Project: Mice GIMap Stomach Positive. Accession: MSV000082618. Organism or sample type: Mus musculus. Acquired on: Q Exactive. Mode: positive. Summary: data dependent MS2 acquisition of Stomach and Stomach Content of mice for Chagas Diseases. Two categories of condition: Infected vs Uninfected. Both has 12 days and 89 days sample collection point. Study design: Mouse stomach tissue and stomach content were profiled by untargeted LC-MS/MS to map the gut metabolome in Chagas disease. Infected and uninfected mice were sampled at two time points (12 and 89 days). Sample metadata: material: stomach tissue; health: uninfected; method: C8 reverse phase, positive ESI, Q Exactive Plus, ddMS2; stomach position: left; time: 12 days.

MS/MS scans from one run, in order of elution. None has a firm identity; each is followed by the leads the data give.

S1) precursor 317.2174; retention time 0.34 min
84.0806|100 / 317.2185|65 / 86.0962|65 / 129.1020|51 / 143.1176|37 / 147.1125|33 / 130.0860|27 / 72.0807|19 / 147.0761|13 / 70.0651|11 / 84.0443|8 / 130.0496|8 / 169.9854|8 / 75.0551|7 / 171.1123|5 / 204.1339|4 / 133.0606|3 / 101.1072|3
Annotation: Tentatively isoleucylglycyllysine, CCC(C)C(N)C(=O)NCC(=O)NC(CCCCN)C(=O)O or a related isomer (C14H28N4O4, [M+H]+). Likely class: Polypeptides.
Fragment ions: 317.2185: C14H29N4O4+ (precursor); 171.1123: C8H15N2O2+; 147.1125: C6H15N2O2+; 147.0761: C5H11N2O3+; 143.1176: C7H15N2O+; 130.0860: C6H12NO2+; 130.0496: C5H8NO3+; 129.1020: C6H13N2O+; 86.0962: C5H12N+; 84.0806: C5H10N+; 84.0443: C4H6NO+; 75.0551: C2H7N2O+; 72.0807: C4H10N+; 70.0651: C4H8N+
Chance of each structure for C14H28N4O4 [M+H]+: leucylglycyllysine, CC(C)CC(N)C(=O)NCC(=O)NC(CCCCN)C(=O)O, p=9%; isoleucylglycyllysine, CCC(C)C(N)C(=O)NCC(=O)NC(CCCCN)C(=O)O, p=7%; glycylisoleucyllysine, CCC(C)C(NC(=O)CN)C(=O)NC(CCCCN)C(=O)O, p=4%; other, p=80%

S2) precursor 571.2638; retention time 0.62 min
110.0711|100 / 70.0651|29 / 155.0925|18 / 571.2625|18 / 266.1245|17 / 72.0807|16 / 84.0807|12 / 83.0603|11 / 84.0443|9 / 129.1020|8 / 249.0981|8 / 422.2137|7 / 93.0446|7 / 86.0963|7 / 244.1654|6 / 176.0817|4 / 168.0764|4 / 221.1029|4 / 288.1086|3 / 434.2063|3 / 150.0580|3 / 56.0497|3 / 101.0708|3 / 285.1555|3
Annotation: Tentatively CSCCC(NC(=O)C(NC(=O)CNC(=O)C(CCC(N)=O)NC(=O)C(N)Cc1cnc[nH]1)C(C)C)C(=O)O or a related isomer (C23H38N8O7S, [M+H]+). Likely class: Polypeptides.
Fragment ions: 571.2625: C23H39N8O7S+ (precursor); 422.2137: C18H28N7O5+; 266.1245: C11H16N5O3+; 249.0981: C11H13N4O3+; 244.1654: C11H22N3O3+; 155.0925: C6H11N4O+; 129.1020: C6H13N2O+; 110.0711: C5H8N3+; 93.0446: C5H5N2+; 86.0963: C5H12N+; 84.0807: C5H10N+; 84.0443: C4H6NO+; 83.0603: C4H7N2+; 72.0807: C4H10N+; 70.0651: C4H8N+
Chance of each structure for C23H38N8O7S [M+H]+: CSCCC(NC(=O)C(NC(=O)CNC(=O)C(CCC(N)=O)NC(=O)C(N)Cc1cnc[nH]1)C(C)C)C(=O)O, p=63%; other, p=37%

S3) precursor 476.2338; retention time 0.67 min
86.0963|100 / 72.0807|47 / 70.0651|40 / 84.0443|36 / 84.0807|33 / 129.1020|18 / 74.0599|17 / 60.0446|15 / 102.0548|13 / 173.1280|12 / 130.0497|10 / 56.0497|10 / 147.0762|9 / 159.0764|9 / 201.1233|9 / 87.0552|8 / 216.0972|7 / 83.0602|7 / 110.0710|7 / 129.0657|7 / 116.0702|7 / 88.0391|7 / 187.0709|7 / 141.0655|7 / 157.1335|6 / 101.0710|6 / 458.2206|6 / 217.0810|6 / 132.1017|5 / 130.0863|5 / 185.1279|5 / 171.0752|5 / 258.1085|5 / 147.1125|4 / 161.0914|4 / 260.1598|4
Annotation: Likely formula C19H33N5O9 ([M+H]+, ion C19H34N5O9+).
Fragment ions: 260.1598: C11H22N3O4+; 258.1085: C10H16N3O5+; 217.0810: C8H13N2O5+; 216.0972: C8H14N3O4+; 201.1233: C9H17N2O3+; 187.0709: C7H11N2O4+; 185.1279: C9H17N2O2+; 173.1280: C8H17N2O2+; 161.0914: C6H13N2O3+; 159.0764: C6H11N2O3+; 157.1335: C8H17N2O+; 147.1125: C6H15N2O2+; 147.0762: C5H11N2O3+; 141.0655: C6H9N2O2+; 132.1017: C6H14NO2+; 130.0863: C6H12NO2+; 130.0497: C5H8NO3+; 129.1020: C6H13N2O+; 129.0657: C5H9N2O2+; 116.0702: C5H10NO2+; 110.0710: C5H8N3+; 102.0548: C4H8NO2+; 101.0710: C4H9N2O+; 88.0391: C3H6NO2+; 87.0552: C3H7N2O+; 86.0963: C5H12N+; 84.0807: C5H10N+; 84.0443: C4H6NO+; 83.0602: C4H7N2+; 74.0599: C3H8NO+; 72.0807: C4H10N+; 70.0651: C4H8N+; 60.0446: C2H6NO+; 56.0497: C3H6N+

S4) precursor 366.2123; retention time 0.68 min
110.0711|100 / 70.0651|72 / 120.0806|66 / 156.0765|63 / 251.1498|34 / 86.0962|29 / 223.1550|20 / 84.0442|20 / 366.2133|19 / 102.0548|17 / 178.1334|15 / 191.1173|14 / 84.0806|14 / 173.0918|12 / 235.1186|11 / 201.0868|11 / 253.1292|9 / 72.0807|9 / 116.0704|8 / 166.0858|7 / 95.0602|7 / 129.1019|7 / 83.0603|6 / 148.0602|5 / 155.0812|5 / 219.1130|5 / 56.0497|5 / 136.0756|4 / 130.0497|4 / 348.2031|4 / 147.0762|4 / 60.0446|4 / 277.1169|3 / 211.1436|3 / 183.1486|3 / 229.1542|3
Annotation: Tentatively CCC(C)C(N)C(=O)NC(Cc1cnc[nH]1)C(=O)N1CCCC1C(=O)O or a related isomer (C17H27N5O4, [M+H]+).
Fragment ions: 366.2133: C17H28N5O4+ (precursor); 253.1292: C11H17N4O3+; 251.1498: C12H19N4O2+; 235.1186: C11H15N4O2+; 223.1550: C11H19N4O+; 219.1130: C12H15N2O2+; 201.0868: C8H13N2O4+; 191.1173: C11H15N2O+; 178.1334: C10H16N3+; 173.0918: C7H13N2O3+; 166.0858: C9H12NO2+; 156.0765: C6H10N3O2+; 155.0812: C7H11N2O2+; 148.0602: C5H10NO4+; 136.0756: C8H10NO+; 130.0497: C5H8NO3+; 129.1019: C6H13N2O+; 120.0806: C8H10N+; 116.0704: C5H10NO2+; 110.0711: C5H8N3+; 102.0548: C4H8NO2+; 95.0602: C5H7N2+; 86.0962: C5H12N+; 84.0806: C5H10N+; 84.0442: C4H6NO+; 83.0603: C4H7N2+; 72.0807: C4H10N+; 70.0651: C4H8N+; 56.0497: C3H6N+
Chance of each structure for C17H27N5O4 [M+H]+: CC(C)CC(N)C(=O)NC(Cc1cnc[nH]1)C(=O)N1CCCC1C(=O)O, p=8%; CCC(C)C(N)C(=O)NC(Cc1cnc[nH]1)C(=O)N1CCCC1C(=O)O, p=6%; other, p=86%

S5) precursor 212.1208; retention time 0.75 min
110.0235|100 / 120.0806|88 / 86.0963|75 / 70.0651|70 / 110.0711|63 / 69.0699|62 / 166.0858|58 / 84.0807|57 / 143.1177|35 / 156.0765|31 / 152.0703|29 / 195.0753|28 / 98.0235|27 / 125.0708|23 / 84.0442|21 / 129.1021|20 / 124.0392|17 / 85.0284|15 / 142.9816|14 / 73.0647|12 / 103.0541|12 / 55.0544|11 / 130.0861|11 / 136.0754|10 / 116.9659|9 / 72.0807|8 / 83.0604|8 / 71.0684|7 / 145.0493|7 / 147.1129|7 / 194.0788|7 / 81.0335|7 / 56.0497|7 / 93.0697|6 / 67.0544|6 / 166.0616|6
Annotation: Fragments with one fitting formula: 120.0806 C8H10N+, 110.0711 C5H8N3+, 93.0697 C7H9+, 86.0963 C5H12N+, 84.0807 C5H10N+, 83.0604 C4H7N2+, 72.0807 C4H10N+, 70.0651 C4H8N+, 69.0699 C5H9+, 67.0544 C5H7+, 56.0497 C3H6N+, 55.0544 C4H7+. Possible markers: 120.0806 (phenylalanine immonium), 110.0711 (histidine immonium), 86.0963 (leucine or isoleucine immonium). No formula scored well. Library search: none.

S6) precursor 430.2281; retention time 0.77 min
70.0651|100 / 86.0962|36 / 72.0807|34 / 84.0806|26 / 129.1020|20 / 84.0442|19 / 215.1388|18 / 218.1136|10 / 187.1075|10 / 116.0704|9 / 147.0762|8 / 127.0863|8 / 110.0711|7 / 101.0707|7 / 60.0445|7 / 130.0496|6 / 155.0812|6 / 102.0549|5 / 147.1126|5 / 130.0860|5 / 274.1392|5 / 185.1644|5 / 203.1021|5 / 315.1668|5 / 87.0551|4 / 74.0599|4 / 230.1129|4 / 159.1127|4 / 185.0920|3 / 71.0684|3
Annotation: Tentative composition C18H32N5O7+.
Fragment ions: 274.1392: C11H20N3O5+; 230.1129: C9H16N3O4+; 218.1136: C8H16N3O4+; 215.1388: C10H19N2O3+; 203.1021: C8H15N2O4+; 187.1075: C8H15N2O3+; 185.1644: C10H21N2O+; 155.0812: C7H11N2O2+; 147.1126: C6H15N2O2+; 147.0762: C5H11N2O3+; 130.0860: C6H12NO2+; 130.0496: C5H8NO3+; 129.1020: C6H13N2O+; 127.0863: C6H11N2O+; 116.0704: C5H10NO2+; 110.0711: C5H8N3+; 102.0549: C4H8NO2+; 101.0707: C4H9N2O+; 87.0551: C3H7N2O+; 86.0962: C5H12N+; 84.0806: C5H10N+; 84.0442: C4H6NO+; 74.0599: C3H8NO+; 72.0807: C4H10N+; 70.0651: C4H8N+; 60.0445: C2H6NO+

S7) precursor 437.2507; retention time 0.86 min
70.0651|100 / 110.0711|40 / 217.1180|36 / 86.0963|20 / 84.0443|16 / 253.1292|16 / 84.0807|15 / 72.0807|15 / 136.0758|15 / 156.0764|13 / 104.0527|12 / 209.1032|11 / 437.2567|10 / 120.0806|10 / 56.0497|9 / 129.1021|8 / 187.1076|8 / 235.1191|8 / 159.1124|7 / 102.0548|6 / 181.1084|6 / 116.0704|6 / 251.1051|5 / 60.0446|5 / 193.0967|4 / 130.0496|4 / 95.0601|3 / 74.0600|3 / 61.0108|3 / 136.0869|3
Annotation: Likely formula C20H32N6O5 ([M+H]+, ion C20H33N6O5+). This scan alone may not settle the call.
Fragment ions: 253.1292: C11H17N4O3+; 235.1191: C11H15N4O2+; 217.1180: C9H17N2O4+; 209.1032: C9H13N4O2+; 193.0967: C10H13N2O2+; 187.1076: C8H15N2O3+; 181.1084: C8H13N4O+; 159.1124: C7H15N2O2+; 156.0764: C6H10N3O2+; 136.0758: C8H10NO+; 129.1021: C6H13N2O+; 120.0806: C8H10N+; 116.0704: C5H10NO2+; 110.0711: C5H8N3+; 102.0548: C4H8NO2+; 86.0963: C5H12N+; 84.0807: C5H10N+; 84.0443: C4H6NO+; 72.0807: C4H10N+; 70.0651: C4H8N+; 60.0446: C2H6NO+; 56.0497: C3H6N+
Chance of each structure for C20H32N6O5 [M+H]+: CCC(C)C(NC(=O)C(C)N)C(=O)N1CCCC1C(=O)NC(Cc1cnc[nH]1)C(=O)O (in silico), p=6%; CC(C)CC(NC(=O)C(C)N)C(=O)N1CCCC1C(=O)NC(Cc1cnc[nH]1)C(=O)O (in silico), p=5%; other, p=89%

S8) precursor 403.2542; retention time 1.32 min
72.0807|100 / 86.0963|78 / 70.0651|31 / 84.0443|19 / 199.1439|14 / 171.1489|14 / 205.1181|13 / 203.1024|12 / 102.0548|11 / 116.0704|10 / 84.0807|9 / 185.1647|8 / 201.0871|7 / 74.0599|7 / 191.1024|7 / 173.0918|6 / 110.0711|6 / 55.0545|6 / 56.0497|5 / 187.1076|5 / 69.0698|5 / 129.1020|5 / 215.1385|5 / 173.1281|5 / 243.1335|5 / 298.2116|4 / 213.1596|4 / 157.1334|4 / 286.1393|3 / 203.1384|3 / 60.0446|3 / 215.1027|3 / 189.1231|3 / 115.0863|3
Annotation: Likely formula C18H34N4O6 ([M+H]+, ion C18H35N4O6+).
Fragment ions: 298.2116: C15H28N3O3+; 243.1335: C11H19N2O4+; 215.1385: C10H19N2O3+; 213.1596: C11H21N2O2+; 205.1181: C8H17N2O4+; 203.1024: C8H15N2O4+; 201.0871: C8H13N2O4+; 199.1439: C10H19N2O2+; 191.1024: C7H15N2O4+; 187.1076: C8H15N2O3+; 185.1647: C10H21N2O+; 173.1281: C8H17N2O2+; 173.0918: C7H13N2O3+; 171.1489: C9H19N2O+; 129.1020: C6H13N2O+; 116.0704: C5H10NO2+; 110.0711: C5H8N3+; 102.0548: C4H8NO2+; 86.0963: C5H12N+; 84.0807: C5H10N+; 84.0443: C4H6NO+; 74.0599: C3H8NO+; 72.0807: C4H10N+; 70.0651: C4H8N+; 69.0698: C5H9+; 56.0497: C3H6N+; 55.0545: C4H7+
